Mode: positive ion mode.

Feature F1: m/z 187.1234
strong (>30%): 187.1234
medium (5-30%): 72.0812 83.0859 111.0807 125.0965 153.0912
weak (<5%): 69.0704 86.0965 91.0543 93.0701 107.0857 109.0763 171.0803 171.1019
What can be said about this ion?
Mass differences fit C6H6 to 109.0763. Ion formula probably C12H15N2+. The call may need more than this one scan. Elutes at 2.5 min.

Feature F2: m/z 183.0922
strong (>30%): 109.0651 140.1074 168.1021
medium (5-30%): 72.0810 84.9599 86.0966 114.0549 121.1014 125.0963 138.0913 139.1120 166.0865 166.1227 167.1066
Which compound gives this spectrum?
Fragments with one fitting formula: 121.1014 C9H13+. Elutes at 2.5 min.

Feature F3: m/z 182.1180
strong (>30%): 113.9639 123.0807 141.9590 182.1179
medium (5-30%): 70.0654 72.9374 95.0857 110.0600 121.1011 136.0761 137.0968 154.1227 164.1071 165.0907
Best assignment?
Mass differences fit H2O to 164.1071, CO to 154.1227, CH3NO to 137.0968, C2H6O to 136.0761. Likely formula C10H15NO2 ([M+H]+, ion C10H16NO2+). (p = 0.86). Elutes at 2.4 min.

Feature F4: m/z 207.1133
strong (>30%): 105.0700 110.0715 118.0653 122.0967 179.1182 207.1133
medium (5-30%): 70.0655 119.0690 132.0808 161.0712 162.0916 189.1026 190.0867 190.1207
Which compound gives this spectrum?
Mass differences fit H2O to 189.1026, CO to 179.1182, CH3NO to 162.0916, C2H5NO2 to 132.0808. Likely formula C11H14N2O2 ([M+H]+, ion C11H15N2O2+). (p = 0.85). Elutes at 2.5 min.

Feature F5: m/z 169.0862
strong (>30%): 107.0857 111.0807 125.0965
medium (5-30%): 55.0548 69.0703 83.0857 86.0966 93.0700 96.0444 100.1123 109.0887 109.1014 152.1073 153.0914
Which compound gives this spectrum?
Mass differences fit CO2 to 125.0965, C3H2O3 to 83.0857. Fragments with one fitting formula: 125.0965 C8H13O+, 111.0807 C7H11O+, 107.0857 C8H11+. Elutes at 2.4 min.

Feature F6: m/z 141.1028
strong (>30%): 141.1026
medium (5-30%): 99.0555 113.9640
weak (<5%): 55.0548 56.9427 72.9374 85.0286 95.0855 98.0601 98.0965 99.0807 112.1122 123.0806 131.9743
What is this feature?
Mass differences fit C3H6 to 99.0555, HNCO to 98.0965. Likely formula C7H12N2O ([M+H]+, ion C7H13N2O+). Elutes at 2.5 min.

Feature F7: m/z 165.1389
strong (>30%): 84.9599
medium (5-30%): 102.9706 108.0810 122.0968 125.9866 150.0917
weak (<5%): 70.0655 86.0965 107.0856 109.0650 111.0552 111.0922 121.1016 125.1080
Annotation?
Ion formula probably C10H17N2+. This scan alone may not settle the call. Much of the strong signal is not assigned to this ion. Elutes at 2.4 min.

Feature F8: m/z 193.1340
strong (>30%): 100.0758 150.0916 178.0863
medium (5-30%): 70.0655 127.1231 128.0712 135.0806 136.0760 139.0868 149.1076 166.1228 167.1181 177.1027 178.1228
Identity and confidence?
Mass differences fit HCN to 166.1228. Ion formula probably C11H17N2O+. (p = 0.88). Elutes at 2.5 min.

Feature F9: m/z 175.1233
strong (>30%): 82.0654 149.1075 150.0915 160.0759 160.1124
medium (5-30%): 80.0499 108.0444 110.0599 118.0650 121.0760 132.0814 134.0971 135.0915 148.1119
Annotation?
Mass differences fit HCN to 148.1119. Ion formula C11H15N2+; adduct and structure open. (p = 0.91). Elutes at 2.5 min.

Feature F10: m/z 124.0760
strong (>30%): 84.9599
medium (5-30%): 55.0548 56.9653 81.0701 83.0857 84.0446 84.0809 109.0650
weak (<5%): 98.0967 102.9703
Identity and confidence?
Ion formula probably C7H10NO+. This scan alone may not settle the call. Much of the strong signal is not assigned to this ion. Elutes at 2.4 min.

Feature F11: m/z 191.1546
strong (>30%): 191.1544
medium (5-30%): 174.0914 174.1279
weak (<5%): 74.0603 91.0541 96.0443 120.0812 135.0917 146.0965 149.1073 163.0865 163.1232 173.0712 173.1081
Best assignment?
Mass differences fit NH3 to 174.1279, C2H4 to 163.1232, C3H6 to 149.1073, C4H8 to 135.0917. Ion formula probably C12H19N2+. This scan alone may not settle the call. Elutes at 2.5 min.

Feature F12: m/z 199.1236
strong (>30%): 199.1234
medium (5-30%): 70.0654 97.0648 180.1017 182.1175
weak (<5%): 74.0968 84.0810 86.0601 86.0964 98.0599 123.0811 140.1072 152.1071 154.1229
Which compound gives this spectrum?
Ion formula probably C13H15N2+. This ion alone may not settle the call. Elutes at 2.4 min.

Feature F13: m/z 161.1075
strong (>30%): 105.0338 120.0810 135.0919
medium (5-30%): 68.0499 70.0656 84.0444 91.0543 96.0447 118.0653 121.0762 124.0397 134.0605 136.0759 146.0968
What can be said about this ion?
Ion formula probably C10H13N2+. This scan alone may not settle the call. Much of the strong signal is not assigned to this ion. Elutes at 2.4 min.

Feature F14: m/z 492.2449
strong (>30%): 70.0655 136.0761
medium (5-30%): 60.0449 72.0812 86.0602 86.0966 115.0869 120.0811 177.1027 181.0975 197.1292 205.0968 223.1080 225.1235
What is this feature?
Likely formula C23H33N5O7 ([M+H]+, ion C23H34N5O7+). (p = 0.72). Elutes at 2.5 min.

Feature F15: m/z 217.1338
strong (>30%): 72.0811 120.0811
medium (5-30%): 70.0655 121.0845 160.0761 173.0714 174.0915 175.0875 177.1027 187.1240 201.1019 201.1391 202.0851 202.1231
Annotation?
Ion formula probably C13H17N2O+. (p = 0.75). Elutes at 2.4 min.

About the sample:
Species: Homo sapiens
Instrument: Q Exactive
This injection: method: C18 LC-MS/MS positive mode DDA, Q Exactive; material: tooth crown (enamel and dentin); treatment: hydrogen peroxide bleaching
Study: phase 3 300 human teeth samples
Repository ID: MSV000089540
